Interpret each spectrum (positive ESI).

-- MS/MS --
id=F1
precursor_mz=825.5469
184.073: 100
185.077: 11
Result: Ion formula C45H79NO10P+; adduct and structure open. What was isolated is the M+1 isotope of that ion. The spectrum may be mixed. Retention 323 s. CE 30.

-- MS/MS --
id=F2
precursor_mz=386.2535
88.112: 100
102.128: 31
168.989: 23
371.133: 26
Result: Ion formula probably C20H36NO6+. A better scan would help confirm this. The spectrum may be mixed. Retention 323 s. CE 30.
Assigned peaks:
88.112: C5H14N+
102.128: C6H16N+

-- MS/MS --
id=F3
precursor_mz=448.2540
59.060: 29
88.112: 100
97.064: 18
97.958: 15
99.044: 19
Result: Low-mass fragments fit 99.044 C5H7O2+, 97.064 C6H9O+, 88.112 C5H14N+, 59.060 C2H7N2+. The spectrum may be mixed. Retention 323 s. CE 30.

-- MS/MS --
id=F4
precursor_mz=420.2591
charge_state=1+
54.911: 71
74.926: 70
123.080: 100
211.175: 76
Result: Ion formula probably C20H38NO8+. A better scan would help confirm this. Much of the strong signal is not assigned to this ion. Retention 324 s. CE 30.

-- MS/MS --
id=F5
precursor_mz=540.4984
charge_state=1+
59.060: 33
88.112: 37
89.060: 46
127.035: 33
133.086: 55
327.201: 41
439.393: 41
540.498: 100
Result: Ion formula probably C33H66NO4+. The spectrum may be mixed. Retention 324 s. CE 30.

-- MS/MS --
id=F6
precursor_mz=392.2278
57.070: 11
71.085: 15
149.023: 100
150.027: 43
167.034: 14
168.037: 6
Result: Ion formula probably C18H34NO8+. Another ion of the same compound would help confirm this. The spectrum may be mixed. Retention 324 s. CE 30.
Assigned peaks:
57.070: C4H9+
71.085: C5H11+
149.023: C8H5O3+
167.034: C8H7O4+

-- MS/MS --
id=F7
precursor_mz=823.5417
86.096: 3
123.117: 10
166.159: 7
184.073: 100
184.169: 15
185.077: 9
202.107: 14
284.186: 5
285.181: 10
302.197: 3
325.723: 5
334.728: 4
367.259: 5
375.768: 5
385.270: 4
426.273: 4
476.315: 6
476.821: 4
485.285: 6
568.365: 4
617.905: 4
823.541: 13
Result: Low-mass fragments fit 166.159 C11H20N+, 123.117 C9H15+. The spectrum may be mixed. Retention 324 s. CE 30.

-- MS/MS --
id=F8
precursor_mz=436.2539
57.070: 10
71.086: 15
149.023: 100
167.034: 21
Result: Low-mass fragments fit 71.086 C5H11+, 57.070 C4H9+. The spectrum may be mixed. Retention 324 s. CE 30.

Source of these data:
Acquired on: Thermo Orbitrap ID-X Tribrid
Study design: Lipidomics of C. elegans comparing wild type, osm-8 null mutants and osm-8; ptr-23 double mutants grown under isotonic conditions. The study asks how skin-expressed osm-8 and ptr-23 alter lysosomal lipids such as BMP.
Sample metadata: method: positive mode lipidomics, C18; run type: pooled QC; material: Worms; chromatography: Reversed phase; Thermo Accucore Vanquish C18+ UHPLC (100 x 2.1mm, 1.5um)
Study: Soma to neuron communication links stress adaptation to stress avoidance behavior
